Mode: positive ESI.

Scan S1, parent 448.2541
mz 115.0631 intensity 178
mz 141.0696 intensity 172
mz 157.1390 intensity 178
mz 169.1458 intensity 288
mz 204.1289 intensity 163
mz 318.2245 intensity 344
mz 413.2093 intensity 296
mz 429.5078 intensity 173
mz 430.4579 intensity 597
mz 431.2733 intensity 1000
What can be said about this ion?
Fragments with one fitting formula: 141.0696 C11H9+. Formula: undetermined. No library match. Eluted at 5.5 min.

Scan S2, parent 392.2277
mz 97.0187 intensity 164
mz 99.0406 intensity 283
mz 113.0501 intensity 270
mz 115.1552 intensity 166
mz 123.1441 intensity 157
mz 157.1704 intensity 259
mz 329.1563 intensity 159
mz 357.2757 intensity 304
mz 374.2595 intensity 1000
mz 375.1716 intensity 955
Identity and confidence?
Fragments with one fitting formula: 157.1704 C9H21N2+. Formula: undetermined. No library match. Eluted at 5.5 min.

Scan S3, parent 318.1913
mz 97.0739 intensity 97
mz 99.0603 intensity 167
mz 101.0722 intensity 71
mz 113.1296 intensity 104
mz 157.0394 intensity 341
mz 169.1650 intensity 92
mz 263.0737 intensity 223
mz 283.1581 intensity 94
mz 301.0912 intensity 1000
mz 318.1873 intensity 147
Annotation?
Composition C15H28NO6+; not identified further. This scan alone may not settle the call. Some main peaks are unassigned, so the spectrum may be mixed. Eluted at 5.6 min.

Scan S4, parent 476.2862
mz 113.1498 intensity 79
mz 123.1579 intensity 81
mz 157.1334 intensity 76
mz 346.2802 intensity 113
mz 419.2828 intensity 62
mz 420.2295 intensity 198
mz 441.2784 intensity 153
mz 457.3756 intensity 79
mz 458.3542 intensity 192
mz 459.2816 intensity 1000 C23H41NO8+•
Which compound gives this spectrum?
Best ion formula, uncertain: C23H42NO9+. This scan alone may not settle the call. Eluted at 5.7 min.

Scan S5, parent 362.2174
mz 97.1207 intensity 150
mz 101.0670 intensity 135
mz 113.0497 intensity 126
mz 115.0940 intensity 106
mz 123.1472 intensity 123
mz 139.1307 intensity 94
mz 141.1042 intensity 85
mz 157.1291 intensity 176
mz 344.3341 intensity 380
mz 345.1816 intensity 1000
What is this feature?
Composition C17H32NO7+; not identified further. This scan alone may not settle the call. Eluted at 5.7 min.

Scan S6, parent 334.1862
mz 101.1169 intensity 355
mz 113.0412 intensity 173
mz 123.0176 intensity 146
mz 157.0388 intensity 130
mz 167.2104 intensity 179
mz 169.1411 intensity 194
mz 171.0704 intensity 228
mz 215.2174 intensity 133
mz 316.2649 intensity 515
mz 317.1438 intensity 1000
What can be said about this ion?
Composition C15H28NO7+; not identified further. This scan alone may not settle the call. Eluted at 5.8 min.

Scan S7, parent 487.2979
mz 263.0471 intensity 14
mz 319.1097 intensity 193 C17H20O4P+ (C12H24 lost)
mz 375.1723 intensity 1000 C21H28O4P+ (C8H16 lost)
mz 431.2351 intensity 152 C25H36O4P+ (C4H8 lost)
Best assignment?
[M+H]+ of C29H43O4P; best candidate, uncertain: CC(C)(C)c1cc2c(c(C(C)(C)C)c1)OP(=O)(O)Oc1c(cc(C(C)(C)C)cc1C(C)(C)C)C2. Likely class: Organic phosphoric acids and derivatives. Eluted at 5.8 min.
Ranked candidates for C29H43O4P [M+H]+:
- CC(C)(C)c1cc2c(c(C(C)(C)C)c1)OP(=O)(O)Oc1c(cc(C(C)(C)C)cc1C(C)(C)C)C2, p=54%
- CC(C)(C)c1ccc2c(C(C)(C)C)c1Cc1c(C(C)(C)C)ccc(c1C(C)(C)C)OP(=O)(O)O2, p=4%
- COP1(=O)Oc2c(cc(C(C)(C)C)cc2C(C)(C)C)-c2cc(C(C)(C)C)cc(C(C)(C)C)c2O1, p=4%
- CC(C)(C)c1cc2c(c(C(C)(C)C)c1)Cc1c(cc(C(C)(C)C)cc1C(C)(C)C)OP(=O)(O)O2, p=4%
- not listed, p=34%

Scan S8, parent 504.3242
mz 97.0647 intensity 64 C6H9O+
mz 99.0440 intensity 59
mz 111.0801 intensity 20
mz 113.0599 intensity 28
mz 115.0757 intensity 27
mz 123.0805 intensity 37
mz 319.1094 intensity 62 C17H20O4P+ (C12H27N lost)
mz 375.1722 intensity 1000 C21H28O4P+ (C8H19N lost)
mz 431.2350 intensity 653 C25H36O4P+ (C4H11N lost)
mz 487.2977 intensity 183 C29H44O4P+ (NH3 lost)
Annotation?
Best ion formula, uncertain: C29H47NO4P+. Eluted at 5.9 min.
Ranked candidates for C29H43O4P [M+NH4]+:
- CC(C)(C)c1cc2c(c(C(C)(C)C)c1)OP(=O)(O)Oc1c(cc(C(C)(C)C)cc1C(C)(C)C)C2, p=47%
- not listed, p=53%

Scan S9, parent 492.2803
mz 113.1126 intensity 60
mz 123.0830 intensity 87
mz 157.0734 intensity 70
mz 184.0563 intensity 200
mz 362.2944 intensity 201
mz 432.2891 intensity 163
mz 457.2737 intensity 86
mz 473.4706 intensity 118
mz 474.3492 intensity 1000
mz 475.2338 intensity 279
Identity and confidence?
Composition C23H42NO10+; not identified further. This scan alone may not settle the call. Eluted at 6.0 min.

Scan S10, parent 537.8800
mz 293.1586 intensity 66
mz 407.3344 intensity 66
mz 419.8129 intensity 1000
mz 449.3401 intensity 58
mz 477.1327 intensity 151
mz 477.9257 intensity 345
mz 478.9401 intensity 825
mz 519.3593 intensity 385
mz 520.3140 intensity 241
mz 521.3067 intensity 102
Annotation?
Likely inorganic or metal-containing ion. This scan alone may not settle the call. Eluted at 6.0 min.

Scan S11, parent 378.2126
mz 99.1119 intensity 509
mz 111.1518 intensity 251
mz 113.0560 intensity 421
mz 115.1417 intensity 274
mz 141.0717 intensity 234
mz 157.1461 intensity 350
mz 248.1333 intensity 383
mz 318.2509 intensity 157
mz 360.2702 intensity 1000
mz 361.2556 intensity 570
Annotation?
Formula: undetermined. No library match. Eluted at 6.1 min.

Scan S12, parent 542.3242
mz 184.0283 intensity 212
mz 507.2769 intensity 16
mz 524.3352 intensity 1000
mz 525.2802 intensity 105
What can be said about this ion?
Best ion formula, uncertain: C28H49NO7P+. This scan alone may not settle the call. Some main peaks are unassigned, so the spectrum may be mixed. Eluted at 6.2 min.

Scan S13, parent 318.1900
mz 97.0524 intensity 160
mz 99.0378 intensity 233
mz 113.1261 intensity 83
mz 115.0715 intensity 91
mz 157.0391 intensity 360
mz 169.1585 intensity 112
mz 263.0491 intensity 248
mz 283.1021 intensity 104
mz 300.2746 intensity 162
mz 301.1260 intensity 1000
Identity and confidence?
Composition C15H28NO6+; not identified further. This scan alone may not settle the call. Some main peaks are unassigned, so the spectrum may be mixed. Eluted at 6.2 min.

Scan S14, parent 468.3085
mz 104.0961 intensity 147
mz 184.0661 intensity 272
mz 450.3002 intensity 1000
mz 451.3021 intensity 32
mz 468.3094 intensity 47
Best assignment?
Composition C22H47NO7P+; not identified further. This scan alone may not settle the call. Eluted at 6.4 min.

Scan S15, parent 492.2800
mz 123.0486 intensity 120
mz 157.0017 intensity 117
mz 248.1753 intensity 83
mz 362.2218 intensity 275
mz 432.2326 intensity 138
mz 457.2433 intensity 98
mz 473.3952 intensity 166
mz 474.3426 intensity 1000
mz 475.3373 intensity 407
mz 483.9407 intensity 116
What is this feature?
Composition C23H42NO10+; not identified further. This scan alone may not settle the call. Eluted at 6.5 min.

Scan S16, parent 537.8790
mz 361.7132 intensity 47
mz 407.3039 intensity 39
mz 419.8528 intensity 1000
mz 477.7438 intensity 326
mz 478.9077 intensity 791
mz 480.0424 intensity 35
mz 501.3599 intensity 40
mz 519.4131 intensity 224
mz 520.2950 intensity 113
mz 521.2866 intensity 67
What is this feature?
Likely inorganic or metal-containing ion. This scan alone may not settle the call. Eluted at 6.6 min.

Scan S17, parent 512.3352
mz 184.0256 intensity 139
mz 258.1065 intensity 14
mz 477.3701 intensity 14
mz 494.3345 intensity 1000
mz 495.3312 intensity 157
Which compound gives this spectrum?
Composition C24H51NO8P+; not identified further. This scan alone may not settle the call. Some main peaks are unassigned, so the spectrum may be mixed. Eluted at 6.7 min.

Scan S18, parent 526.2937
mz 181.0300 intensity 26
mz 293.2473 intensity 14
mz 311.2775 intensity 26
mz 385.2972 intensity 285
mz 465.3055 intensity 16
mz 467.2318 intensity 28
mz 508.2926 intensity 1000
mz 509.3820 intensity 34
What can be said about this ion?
Best ion formula, uncertain: C30H36N7O2+. This scan alone may not settle the call. Eluted at 6.8 min.

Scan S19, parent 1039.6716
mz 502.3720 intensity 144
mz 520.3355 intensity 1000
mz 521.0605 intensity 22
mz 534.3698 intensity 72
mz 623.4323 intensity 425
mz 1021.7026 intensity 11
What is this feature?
Best ion formula, uncertain: C52H101N2O14P2+. This scan alone may not settle the call. Some main peaks are unassigned, so the spectrum may be mixed. Eluted at 6.9 min.

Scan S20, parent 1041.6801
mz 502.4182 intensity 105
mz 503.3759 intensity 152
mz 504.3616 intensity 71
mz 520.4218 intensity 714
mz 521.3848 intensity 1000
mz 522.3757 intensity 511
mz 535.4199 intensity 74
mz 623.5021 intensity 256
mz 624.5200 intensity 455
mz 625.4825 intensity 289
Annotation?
Best ion formula, uncertain: C52H101N2O14P2+. The selected precursor is its M+2 isotope peak. Eluted at 6.9 min.

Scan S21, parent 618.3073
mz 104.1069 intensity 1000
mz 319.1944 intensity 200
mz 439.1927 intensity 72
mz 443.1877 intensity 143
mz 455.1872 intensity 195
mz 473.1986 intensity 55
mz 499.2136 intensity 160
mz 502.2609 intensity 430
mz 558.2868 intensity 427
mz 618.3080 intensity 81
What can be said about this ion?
Precursor loses C2H4O2 to 558.2868. Fragments with one fitting formula: 104.1069 C5H14NO+. Formula: undetermined. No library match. Eluted at 7.0 min.

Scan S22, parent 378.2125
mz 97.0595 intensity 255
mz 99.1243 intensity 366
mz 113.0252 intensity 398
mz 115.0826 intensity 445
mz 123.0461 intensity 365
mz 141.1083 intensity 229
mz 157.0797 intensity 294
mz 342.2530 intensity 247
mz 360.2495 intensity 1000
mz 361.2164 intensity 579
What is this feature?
Best ion formula, uncertain: C17H32NO8+. This scan alone may not settle the call. Eluted at 7.1 min.

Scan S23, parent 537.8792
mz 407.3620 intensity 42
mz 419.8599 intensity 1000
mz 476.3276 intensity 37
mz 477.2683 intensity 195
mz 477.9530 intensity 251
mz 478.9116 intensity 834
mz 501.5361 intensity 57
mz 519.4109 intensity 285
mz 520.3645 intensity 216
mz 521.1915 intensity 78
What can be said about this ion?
Likely inorganic or metal-containing ion. This scan alone may not settle the call. Eluted at 7.1 min.

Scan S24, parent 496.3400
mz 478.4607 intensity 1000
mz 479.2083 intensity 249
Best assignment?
Best ion formula, uncertain: C24H51NO7P+. This scan alone may not settle the call. Some main peaks are unassigned, so the spectrum may be mixed. Eluted at 7.3 min.

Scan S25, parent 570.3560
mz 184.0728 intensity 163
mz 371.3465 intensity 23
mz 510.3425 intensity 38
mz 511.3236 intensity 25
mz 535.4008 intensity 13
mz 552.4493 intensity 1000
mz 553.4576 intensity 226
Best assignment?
Composition C30H53NO7P+; not identified further. This scan alone may not settle the call. Some main peaks are unassigned, so the spectrum may be mixed. Eluted at 7.4 min.

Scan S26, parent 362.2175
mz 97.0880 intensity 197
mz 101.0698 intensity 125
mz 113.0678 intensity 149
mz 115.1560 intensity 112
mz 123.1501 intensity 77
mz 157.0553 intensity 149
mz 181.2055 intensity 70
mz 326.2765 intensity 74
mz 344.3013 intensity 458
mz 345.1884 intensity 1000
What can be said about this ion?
Composition C17H32NO7+; not identified further. This scan alone may not settle the call. Eluted at 7.4 min.

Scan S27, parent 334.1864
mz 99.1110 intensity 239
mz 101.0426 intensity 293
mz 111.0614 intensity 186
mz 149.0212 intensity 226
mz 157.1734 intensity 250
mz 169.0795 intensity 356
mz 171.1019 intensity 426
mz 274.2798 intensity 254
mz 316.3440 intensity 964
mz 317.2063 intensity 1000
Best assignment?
Best ion formula, uncertain: C15H28NO7+. This scan alone may not settle the call. Eluted at 7.4 min.

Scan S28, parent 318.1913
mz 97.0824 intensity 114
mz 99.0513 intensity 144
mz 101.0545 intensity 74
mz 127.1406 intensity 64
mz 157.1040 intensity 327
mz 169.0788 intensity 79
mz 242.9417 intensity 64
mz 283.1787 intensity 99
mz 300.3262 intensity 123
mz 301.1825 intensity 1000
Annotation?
Composition C15H28NO6+; not identified further. This scan alone may not settle the call. Some main peaks are unassigned, so the spectrum may be mixed. Eluted at 7.5 min.

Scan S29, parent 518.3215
mz 104.1069 intensity 413 C5H14NO+
mz 146.9819 intensity 107 C2H5NaO4P+
mz 313.2741 intensity 78 C19H37O3+
mz 415.2223 intensity 17
mz 459.2487 intensity 1000 C21H41NaO7P+ (C3H9N lost)
mz 518.3220 intensity 45 precursor
Best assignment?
Likely the lipid LPC 16:0 (C24H50NO7P, [M+Na]+). Eluted at 7.6 min.

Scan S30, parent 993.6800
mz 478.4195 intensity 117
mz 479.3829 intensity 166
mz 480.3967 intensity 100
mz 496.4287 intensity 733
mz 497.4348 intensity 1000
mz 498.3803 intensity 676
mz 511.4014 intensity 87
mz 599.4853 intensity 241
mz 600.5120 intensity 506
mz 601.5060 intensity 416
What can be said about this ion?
Best ion formula, uncertain: C48H101N2O14P2+. The selected precursor is its M+2 isotope peak. Eluted at 7.6 min.

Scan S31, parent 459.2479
mz 146.9819 intensity 243 C2H5NaO4P+
mz 176.9927 intensity 8
mz 313.2742 intensity 189 C19H37O3+ (C2H4NaO4P lost)
mz 335.2561 intensity 7
mz 415.2234 intensity 32
mz 459.2487 intensity 1000 precursor
What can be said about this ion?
Tentatively C=COP(=O)(O)OCC(O)COC(=O)CCCCCCCCCCCCCCC or a related isomer (C21H41O7P, [M+Na]+). Likely class: Glycerophospholipids. Eluted at 7.7 min.
Ranked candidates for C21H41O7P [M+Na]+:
- C=COP(=O)(O)OCC(O)COC(=O)CCCCCCCCCCCCCCC, p=25%
- CCCCCCCCCCCCCCCC(=O)OCC(O)COP1(=O)OCCO1 (in silico), p=10%
- not listed, p=65%

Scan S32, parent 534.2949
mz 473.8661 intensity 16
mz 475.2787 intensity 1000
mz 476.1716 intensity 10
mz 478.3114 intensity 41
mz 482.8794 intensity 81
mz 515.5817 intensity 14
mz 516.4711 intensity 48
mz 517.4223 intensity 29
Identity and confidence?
Composition C24H50KNO7P+; not identified further. This scan alone may not settle the call. Eluted at 7.7 min.

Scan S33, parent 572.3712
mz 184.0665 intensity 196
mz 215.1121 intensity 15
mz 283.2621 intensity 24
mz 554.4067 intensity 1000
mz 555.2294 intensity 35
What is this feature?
Composition C30H55NO7P+; not identified further. This scan alone may not settle the call. Some main peaks are unassigned, so the spectrum may be mixed. Eluted at 7.8 min.

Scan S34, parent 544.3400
mz 104.1069 intensity 446 C5H14NO+
mz 146.9820 intensity 39
mz 339.2898 intensity 20
mz 485.2646 intensity 1000 C25H42O7P+ (C3H9N lost)
mz 544.3381 intensity 257 precursor
Which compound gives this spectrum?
Likely the lipid LPC 20:4 (C28H50NO7P, [M+H]+). Eluted at 7.8 min.

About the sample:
Mass spectrometer: LTQ Velos ETD
Run type: pooled QC
Method: LC-MS/MS lipidomics positive mode
Title: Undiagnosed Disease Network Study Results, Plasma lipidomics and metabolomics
